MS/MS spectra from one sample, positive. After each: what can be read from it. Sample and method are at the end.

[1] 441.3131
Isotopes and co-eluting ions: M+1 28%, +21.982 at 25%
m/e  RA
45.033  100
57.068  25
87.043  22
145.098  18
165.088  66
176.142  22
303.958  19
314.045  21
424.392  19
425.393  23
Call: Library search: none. No confident formula. Fragments with one fitting formula: 87.043 C4H7O2+, 57.068 C4H9+, 45.033 C2H5O+. Retention time: 762 s. CE 20.

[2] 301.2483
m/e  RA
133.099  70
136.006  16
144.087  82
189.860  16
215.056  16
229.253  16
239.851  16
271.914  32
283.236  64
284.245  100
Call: Tentative composition C21H33O+. This scan alone may not settle the call. Much of the strong signal is not assigned to this ion. The spectrum may be mixed. Retention time: 762 s. CE 20.

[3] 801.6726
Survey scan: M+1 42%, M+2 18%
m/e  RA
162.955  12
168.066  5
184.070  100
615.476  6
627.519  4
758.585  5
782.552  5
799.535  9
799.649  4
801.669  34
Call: Tentative composition C46H92N2O6P+. What was isolated is the M+2 isotope of that ion. Retention time: 762 s. CE 20.

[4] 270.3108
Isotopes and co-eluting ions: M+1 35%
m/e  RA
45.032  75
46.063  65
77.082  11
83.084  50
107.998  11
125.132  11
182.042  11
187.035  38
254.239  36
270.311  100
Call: Composition C18H40N+; not identified further. This scan alone may not settle the call. Retention time: 762 s. CE 20.

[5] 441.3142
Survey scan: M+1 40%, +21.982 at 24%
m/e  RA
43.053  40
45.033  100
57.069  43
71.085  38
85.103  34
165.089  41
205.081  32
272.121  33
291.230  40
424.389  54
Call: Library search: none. No confident formula. Fragments with one fitting formula: 71.085 C5H11+, 57.069 C4H9+, 45.033 C2H5O+, 43.053 C3H7+. Retention time: 762 s. CE 20.

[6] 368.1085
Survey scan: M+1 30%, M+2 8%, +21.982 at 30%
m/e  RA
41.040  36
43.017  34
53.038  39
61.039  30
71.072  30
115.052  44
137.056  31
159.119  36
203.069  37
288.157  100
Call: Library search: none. No confident formula. Fragments with one fitting formula: 43.017 C2H3O+, 41.040 C3H5+. Retention time: 763 s. CE 20.

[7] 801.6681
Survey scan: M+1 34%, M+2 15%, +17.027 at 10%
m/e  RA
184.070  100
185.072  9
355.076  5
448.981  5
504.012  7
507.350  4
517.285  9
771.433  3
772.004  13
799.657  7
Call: Tentative composition C46H92N2O6P+. What was isolated is the M+2 isotope of that ion. Retention time: 763 s. CE 20.

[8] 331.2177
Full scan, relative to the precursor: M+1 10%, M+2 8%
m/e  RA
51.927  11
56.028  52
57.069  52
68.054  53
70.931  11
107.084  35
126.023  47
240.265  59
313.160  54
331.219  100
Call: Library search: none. No confident formula. Fragments with one fitting formula: 57.069 C4H9+. Retention time: 763 s. CE 20.

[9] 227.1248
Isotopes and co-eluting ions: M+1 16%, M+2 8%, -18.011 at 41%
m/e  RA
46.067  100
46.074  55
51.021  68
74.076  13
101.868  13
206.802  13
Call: Tentative composition C12H19O4+. May be an in-source fragment. Much of the strong signal is not assigned to this ion. Retention time: 763 s. CE 20.

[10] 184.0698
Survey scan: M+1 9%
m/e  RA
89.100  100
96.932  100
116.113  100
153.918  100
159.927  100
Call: Tentative composition C5H15NO4P+. May be an in-source fragment. Much of the strong signal is not assigned to this ion. Retention time: 764 s. CE 20.

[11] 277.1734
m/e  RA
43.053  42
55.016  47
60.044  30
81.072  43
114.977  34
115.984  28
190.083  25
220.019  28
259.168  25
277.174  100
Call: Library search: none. No confident formula. Fragments with one fitting formula: 60.044 C2H6NO+, 55.016 C3H3O+, 43.053 C3H7+. Retention time: 764 s. CE 20.

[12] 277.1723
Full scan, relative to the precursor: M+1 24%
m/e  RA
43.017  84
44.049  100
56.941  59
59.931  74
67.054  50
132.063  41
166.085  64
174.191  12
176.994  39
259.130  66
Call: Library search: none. No confident formula. Fragments with one fitting formula: 44.049 C2H6N+, 43.017 C2H3O+. Retention time: 765 s. CE 20.

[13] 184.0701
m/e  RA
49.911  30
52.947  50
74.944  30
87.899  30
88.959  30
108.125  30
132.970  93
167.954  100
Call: Tentative composition C5H15NO4P+. May be an in-source fragment. Much of the strong signal is not assigned to this ion. Retention time: 765 s. CE 20.

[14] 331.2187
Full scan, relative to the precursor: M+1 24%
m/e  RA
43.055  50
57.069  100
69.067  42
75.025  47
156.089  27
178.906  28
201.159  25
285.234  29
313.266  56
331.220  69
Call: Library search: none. No confident formula. Fragments with one fitting formula: 57.069 C4H9+, 43.055 C3H7+. Retention time: 765 s. CE 20.

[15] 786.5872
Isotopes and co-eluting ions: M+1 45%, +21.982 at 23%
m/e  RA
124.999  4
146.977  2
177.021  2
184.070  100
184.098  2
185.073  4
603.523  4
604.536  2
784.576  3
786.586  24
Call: Tentative composition C44H85NO8P+. Estimated probability 0.89. Retention time: 766 s. CE 20.
Annotated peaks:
- 184.070: C5H15NO4P+

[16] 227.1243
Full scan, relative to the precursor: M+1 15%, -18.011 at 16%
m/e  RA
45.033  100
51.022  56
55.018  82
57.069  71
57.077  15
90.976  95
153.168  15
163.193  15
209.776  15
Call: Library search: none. No confident formula. Fragments with one fitting formula: 57.069 C4H9+, 45.033 C2H5O+. Retention time: 766 s. CE 20.

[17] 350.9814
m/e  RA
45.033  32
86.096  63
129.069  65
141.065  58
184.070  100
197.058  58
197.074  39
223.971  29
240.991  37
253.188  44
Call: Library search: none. No confident formula. Fragments with one fitting formula: 86.096 C5H12N+, 45.033 C2H5O+. The spectrum may be mixed. Retention time: 766 s. CE 20.

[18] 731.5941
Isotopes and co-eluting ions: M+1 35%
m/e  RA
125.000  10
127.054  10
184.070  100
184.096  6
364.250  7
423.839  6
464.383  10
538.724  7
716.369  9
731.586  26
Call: Composition C41H84N2O6P+; not identified further. This scan alone may not settle the call. Retention time: 766 s. CE 20.

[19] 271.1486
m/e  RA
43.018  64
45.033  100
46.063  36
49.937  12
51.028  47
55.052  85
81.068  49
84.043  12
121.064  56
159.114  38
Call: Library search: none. No confident formula. Fragments with one fitting formula: 46.063 C2H8N+, 45.033 C2H5O+, 43.018 C2H3O+. The spectrum may be mixed. Retention time: 766 s. CE 20.

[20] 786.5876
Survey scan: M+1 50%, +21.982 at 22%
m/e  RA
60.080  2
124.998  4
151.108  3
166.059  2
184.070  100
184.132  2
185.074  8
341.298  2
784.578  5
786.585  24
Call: Composition C44H85NO8P+; not identified further. Class: Glycerophospholipids. This scan alone may not settle the call. Estimated probability 0.90. Retention time: 766 s. CE 20.
Annotated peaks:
- 124.998: C2H6O4P+
- 184.070: C5H15NO4P+

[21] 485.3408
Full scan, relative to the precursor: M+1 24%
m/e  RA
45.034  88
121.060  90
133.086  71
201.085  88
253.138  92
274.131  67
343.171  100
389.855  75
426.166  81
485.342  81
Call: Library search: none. No confident formula. Fragments with one fitting formula: 45.034 C2H5O+. Retention time: 767 s. CE 20.

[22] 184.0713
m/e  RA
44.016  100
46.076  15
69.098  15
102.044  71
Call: Tentative composition C5H15NO4P+. May be an in-source fragment. Much of the strong signal is not assigned to this ion. Retention time: 767 s. CE 20.

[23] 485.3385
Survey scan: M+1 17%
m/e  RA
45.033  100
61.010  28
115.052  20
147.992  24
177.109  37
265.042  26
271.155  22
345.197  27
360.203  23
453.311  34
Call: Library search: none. No confident formula. Losses from the precursor: CH4O to 453.311. Fragments with one fitting formula: 45.033 C2H5O+. Retention time: 767 s. CE 20.

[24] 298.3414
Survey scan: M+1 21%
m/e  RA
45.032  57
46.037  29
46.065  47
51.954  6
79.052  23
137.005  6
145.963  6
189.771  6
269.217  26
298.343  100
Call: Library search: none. No confident formula. Fragments with one fitting formula: 46.065 C2H8N+, 45.032 C2H5O+. Retention time: 767 s. CE 20.

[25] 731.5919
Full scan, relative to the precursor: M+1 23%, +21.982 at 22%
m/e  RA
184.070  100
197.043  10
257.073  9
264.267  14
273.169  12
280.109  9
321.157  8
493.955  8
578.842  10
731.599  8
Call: Tentative composition C41H82N2O6P+. What was isolated is the M+2 isotope of that ion. Estimated probability 0.51. Retention time: 767 s. CE 20.

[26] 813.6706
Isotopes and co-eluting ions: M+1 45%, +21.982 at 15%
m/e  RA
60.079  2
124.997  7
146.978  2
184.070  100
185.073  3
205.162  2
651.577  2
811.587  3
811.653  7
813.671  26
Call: Composition C47H94N2O6P+; not identified further. Retention time: 768 s. CE 20.

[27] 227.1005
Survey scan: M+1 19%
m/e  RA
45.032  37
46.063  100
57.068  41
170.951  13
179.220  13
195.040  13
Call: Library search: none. No confident formula. Fragments with one fitting formula: 46.063 C2H8N+, 45.032 C2H5O+. Retention time: 768 s. CE 20.

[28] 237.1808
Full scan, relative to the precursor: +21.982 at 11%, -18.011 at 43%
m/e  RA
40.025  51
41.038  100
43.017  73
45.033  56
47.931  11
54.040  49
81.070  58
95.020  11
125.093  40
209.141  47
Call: Composition C15H25O2+; not identified further. This scan alone may not settle the call. Estimated probability 0.91. Retention time: 768 s. CE 20.
Candidates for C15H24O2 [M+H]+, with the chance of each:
- Epilubimin, C=C(C)C1CCC2(C1)C(C)CC(O)CC2C=O, p=0.29
- CC1CCC23CC1C(C)(OC=O)C2CCC3C, p=0.04
- CC1=CCCC2(C)C(OC=O)C(C)CCC12C, p=0.03
- none of these, p=0.64
Annotated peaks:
- 41.038: C3H5+
- 43.017: C2H3O+
- 45.033: C2H5O+
- 81.070: C6H9+

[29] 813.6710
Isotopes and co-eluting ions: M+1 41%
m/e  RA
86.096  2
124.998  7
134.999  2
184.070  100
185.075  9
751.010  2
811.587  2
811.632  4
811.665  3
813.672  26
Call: Composition C47H94N2O6P+; not identified further. Retention time: 768 s. CE 20.

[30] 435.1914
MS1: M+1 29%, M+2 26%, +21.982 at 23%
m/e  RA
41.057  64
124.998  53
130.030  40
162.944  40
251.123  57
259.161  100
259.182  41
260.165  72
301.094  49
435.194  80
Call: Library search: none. No confident formula. Losses from the precursor: C6H8O6 to 259.161. Retention time: 768 s. CE 20.

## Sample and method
Organism or sample type: Homo sapiens
Mass spectrometer: Bruker TIMS tof MS
Preparation in this study: Urine centrifuged, passed through 10 kDa FASP membrane (filtrate and residue collected) or left untreated, water-diluted; reversed-phase C18 LC, Bruker timsTOF/QTOF, positive mode, auto-MS/MS.
Extract: untreated raw urine
Material: urine
This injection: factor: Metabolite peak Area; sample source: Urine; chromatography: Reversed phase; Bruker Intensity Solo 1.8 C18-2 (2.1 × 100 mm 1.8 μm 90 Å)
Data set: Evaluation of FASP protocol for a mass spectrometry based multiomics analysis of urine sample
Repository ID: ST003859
